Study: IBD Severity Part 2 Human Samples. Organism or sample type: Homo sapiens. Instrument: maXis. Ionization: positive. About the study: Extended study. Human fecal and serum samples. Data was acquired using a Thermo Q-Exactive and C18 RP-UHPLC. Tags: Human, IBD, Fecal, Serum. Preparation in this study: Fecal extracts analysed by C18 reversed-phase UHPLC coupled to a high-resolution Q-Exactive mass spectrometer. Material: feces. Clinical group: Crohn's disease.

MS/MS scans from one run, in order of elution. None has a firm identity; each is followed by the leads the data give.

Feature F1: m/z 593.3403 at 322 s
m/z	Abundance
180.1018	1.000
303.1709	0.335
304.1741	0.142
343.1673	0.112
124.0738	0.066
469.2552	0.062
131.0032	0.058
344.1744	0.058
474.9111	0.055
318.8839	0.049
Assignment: Best ion formula, uncertain: C33H45N4O6+. This scan alone may not settle the call.
Annotated peaks: 180.1018 C10H14NO2+ | 344.1744 C22H22N3O+ | 469.2552 C28H37O6+ (loss of C5H8N4)
Candidates for C33H44N4O6 [M+H]+, with the chance of each: 30% Urobilinogen, CCC1=C(C)C(Cc2[nH]c(Cc3[nH]c(CC4NC(=O)C(C)=C4CC)c(C)c3CCC(=O)O)c(CCC(=O)O)c2C)NC1=O | 3% CCC1=C(C)C(Cc2[nH]c(Cc3[nH]c(CC4NC(=O)C(CC)=C4C)c(C)c3CCC(=O)O)c(CCC(=O)O)c2C)NC1=O | 67% something else

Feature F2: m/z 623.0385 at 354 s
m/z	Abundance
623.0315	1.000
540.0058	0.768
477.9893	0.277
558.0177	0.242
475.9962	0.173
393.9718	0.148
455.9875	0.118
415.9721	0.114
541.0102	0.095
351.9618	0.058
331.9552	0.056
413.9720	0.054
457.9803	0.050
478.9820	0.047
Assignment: Reads as inorganic or metal-containing ion. This scan alone may not settle the call.

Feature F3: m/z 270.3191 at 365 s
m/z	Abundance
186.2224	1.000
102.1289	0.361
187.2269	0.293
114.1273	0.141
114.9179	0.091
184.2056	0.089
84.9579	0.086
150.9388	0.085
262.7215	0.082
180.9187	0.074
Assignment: Best ion formula, uncertain: C18H40N+. This scan alone may not settle the call.
Annotated peaks: 102.1289 C6H16N+ (loss of C12H24) | 114.1273 C7H16N+ (loss of C11H24) | 184.2056 C12H26N+ (loss of C6H14) | 186.2224 C12H28N+ (loss of C6H12)

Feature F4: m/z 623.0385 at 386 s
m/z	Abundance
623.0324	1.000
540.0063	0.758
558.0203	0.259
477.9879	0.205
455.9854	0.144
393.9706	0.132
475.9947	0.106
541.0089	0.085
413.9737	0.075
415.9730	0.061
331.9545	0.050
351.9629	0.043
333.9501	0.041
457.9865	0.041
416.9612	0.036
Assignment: Reads as inorganic or metal-containing ion. This scan alone may not settle the call.

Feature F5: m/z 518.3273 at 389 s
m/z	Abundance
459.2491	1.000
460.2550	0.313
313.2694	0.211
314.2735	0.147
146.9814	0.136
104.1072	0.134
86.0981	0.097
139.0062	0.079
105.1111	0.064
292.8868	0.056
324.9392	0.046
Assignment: Tentatively the lipid LPC 16:0 (C24H50NO7P, [M+Na]+). This scan alone may not settle the call.
Annotated peaks: 104.1072 C5H14NO+ | 146.9814 C2H5NaO4P+ | 313.2694 C19H37O3+ | 459.2491 C21H41NaO7P+ (loss of C3H9N)

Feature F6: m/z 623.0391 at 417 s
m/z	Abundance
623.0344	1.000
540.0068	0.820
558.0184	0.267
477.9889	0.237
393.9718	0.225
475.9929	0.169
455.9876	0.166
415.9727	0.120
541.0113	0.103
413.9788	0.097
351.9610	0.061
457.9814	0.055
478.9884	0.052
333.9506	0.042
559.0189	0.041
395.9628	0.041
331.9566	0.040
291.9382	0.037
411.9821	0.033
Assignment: Reads as inorganic or metal-containing ion. This scan alone may not settle the call.

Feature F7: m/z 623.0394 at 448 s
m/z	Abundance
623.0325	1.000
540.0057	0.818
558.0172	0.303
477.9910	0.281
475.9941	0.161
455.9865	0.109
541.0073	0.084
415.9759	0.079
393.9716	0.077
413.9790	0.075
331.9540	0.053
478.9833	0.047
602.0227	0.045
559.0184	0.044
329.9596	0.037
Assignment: Reads as inorganic or metal-containing ion. This scan alone may not settle the call.

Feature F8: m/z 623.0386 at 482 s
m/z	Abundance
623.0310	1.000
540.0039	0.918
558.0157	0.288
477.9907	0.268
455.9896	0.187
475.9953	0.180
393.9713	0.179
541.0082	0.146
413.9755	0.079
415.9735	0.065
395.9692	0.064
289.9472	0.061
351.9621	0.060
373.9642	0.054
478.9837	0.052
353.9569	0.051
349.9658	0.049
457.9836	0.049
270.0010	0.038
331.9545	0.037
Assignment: Reads as inorganic or metal-containing ion. This scan alone may not settle the call.

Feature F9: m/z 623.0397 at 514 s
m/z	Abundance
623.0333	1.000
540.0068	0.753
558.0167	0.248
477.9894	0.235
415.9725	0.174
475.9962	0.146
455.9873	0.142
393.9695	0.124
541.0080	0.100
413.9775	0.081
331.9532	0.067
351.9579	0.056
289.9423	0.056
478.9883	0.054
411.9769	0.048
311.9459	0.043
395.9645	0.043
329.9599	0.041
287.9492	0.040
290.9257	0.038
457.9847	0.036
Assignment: Reads as inorganic or metal-containing ion. This scan alone may not settle the call.

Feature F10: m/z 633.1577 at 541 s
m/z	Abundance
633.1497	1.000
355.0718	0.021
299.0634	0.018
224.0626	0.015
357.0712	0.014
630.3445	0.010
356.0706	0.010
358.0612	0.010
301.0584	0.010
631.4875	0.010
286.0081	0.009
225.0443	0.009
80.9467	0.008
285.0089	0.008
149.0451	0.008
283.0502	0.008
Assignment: Reads as siloxane background ion. This scan alone may not settle the call.

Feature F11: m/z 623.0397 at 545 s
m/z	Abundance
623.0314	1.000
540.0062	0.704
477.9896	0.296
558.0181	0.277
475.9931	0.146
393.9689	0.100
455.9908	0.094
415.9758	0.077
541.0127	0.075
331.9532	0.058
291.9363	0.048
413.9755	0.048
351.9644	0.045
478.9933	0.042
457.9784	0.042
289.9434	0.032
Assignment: Reads as inorganic or metal-containing ion. This scan alone may not settle the call.

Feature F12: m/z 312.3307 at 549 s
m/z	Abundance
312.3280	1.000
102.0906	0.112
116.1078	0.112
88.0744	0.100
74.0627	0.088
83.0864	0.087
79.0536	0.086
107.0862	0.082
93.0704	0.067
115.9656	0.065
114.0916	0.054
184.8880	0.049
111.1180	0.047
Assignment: Best ion formula, uncertain: C20H42NO+.
Annotated peaks: 79.0536 C6H7+ | 83.0864 C6H11+ | 88.0744 C4H10NO+ | 93.0704 C7H9+ | 102.0906 C5H12NO+ | 107.0862 C8H11+ | 111.1180 C8H15+ | 114.0916 C6H12NO+ (loss of C14H30) | 116.1078 C6H14NO+ (loss of C14H28) | 312.3280 C20H42NO+ (precursor)
Candidates for C20H41NO [M+H]+, with the chance of each: 18% Icosanamide, CCCCCCCCCCCCCCCCCCCC(N)=O | 82% something else

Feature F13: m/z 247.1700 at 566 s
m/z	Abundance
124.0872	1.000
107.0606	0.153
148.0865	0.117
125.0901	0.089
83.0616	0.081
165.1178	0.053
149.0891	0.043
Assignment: Best ion formula, uncertain: C12H19N6+.
Annotated peaks: 83.0616 C4H7N2+ (loss of C8H12N4) | 107.0606 C6H7N2+ (loss of C6H12N4) | 124.0872 C6H10N3+ (loss of C6H9N3) | 148.0865 C8H10N3+ (loss of C4H9N3)

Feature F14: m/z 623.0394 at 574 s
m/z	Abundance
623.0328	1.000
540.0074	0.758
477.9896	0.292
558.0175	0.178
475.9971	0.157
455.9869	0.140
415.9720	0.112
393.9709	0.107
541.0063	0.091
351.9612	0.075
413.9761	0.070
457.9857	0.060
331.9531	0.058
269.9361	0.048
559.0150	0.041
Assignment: Reads as inorganic or metal-containing ion. This scan alone may not settle the call.

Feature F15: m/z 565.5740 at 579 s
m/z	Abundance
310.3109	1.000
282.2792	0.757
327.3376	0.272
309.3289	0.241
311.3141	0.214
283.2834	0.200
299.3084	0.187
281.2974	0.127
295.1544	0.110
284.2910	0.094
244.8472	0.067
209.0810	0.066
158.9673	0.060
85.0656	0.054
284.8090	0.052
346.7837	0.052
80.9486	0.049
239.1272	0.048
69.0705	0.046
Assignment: [M+H]+ of C36H72N2O2; probably N-[2-(hexadecanoylamino)ethyl]octadecanamide, CCCCCCCCCCCCCCCCCC(=O)NCCNC(=O)CCCCCCCCCCCCCCC or a near isomer.
Annotated peaks: 69.0705 C5H9+ | 85.0656 C5H9O+ | 282.2792 C18H36NO+ | 284.2910 C18H38NO+ | 310.3109 C20H40NO+ | 327.3376 C20H43N2O+
Candidates for C36H72N2O2 [M+H]+, with the chance of each: 72% N-[2-(hexadecanoylamino)ethyl]octadecanamide, CCCCCCCCCCCCCCCCCC(=O)NCCNC(=O)CCCCCCCCCCCCCCC | 28% something else

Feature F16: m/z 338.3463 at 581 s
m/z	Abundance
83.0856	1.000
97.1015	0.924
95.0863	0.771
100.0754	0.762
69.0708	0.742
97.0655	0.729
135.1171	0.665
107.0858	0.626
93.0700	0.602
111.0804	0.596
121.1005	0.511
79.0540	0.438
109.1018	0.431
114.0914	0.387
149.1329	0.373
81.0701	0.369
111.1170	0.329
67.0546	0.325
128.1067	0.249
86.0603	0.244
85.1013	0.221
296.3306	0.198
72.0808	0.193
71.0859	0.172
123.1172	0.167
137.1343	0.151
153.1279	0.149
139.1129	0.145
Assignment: Ion C22H44NO+, likely [M+H]+ of C22H43NO; structure open.
Annotated peaks: 67.0546 C5H7+ | 69.0708 C5H9+ | 71.0859 C5H11+ | 72.0808 C4H10N+ | 79.0540 C6H7+ | 81.0701 C6H9+ | 83.0856 C6H11+ | 85.1013 C6H13+ | 86.0603 C4H8NO+ | 93.0700 C7H9+ | 95.0863 C7H11+ | 97.0655 C6H9O+ | 97.1015 C7H13+ | 100.0754 C5H10NO+ | 107.0858 C8H11+ | 109.1018 C8H13+ | 111.0804 C7H11O+ | 111.1170 C8H15+ | 114.0914 C6H12NO+ | 121.1005 C9H13+ | 123.1172 C9H15+ | 128.1067 C7H14NO+ | 135.1171 C10H15+ | 149.1329 C11H17+ (loss of C11H27NO) | 153.1279 C10H17O+ (loss of C12H27N) | 296.3306 C20H42N+ (loss of C2H2O)

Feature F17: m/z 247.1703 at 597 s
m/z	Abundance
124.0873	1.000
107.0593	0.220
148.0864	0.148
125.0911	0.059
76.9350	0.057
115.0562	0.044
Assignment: Best ion formula, uncertain: C12H19N6+.
Annotated peaks: 107.0593 C6H7N2+ (loss of C6H12N4) | 124.0873 C6H10N3+ (loss of C6H9N3) | 148.0864 C8H10N3+ (loss of C4H9N3)

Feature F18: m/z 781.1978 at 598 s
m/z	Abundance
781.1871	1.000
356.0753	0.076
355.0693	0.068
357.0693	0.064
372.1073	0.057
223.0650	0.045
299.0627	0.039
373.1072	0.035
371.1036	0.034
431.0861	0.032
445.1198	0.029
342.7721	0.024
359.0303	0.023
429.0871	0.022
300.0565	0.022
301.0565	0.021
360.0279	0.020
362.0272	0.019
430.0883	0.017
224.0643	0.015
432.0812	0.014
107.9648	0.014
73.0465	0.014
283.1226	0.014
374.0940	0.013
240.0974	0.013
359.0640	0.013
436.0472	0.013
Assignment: Reads as siloxane background ion. This scan alone may not settle the call.

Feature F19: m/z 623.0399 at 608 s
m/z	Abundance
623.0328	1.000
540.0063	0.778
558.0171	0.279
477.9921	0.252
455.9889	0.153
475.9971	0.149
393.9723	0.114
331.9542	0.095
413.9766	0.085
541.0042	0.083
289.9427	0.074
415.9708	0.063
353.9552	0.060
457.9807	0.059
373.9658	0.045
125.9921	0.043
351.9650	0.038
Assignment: Reads as inorganic or metal-containing ion. This scan alone may not settle the call.
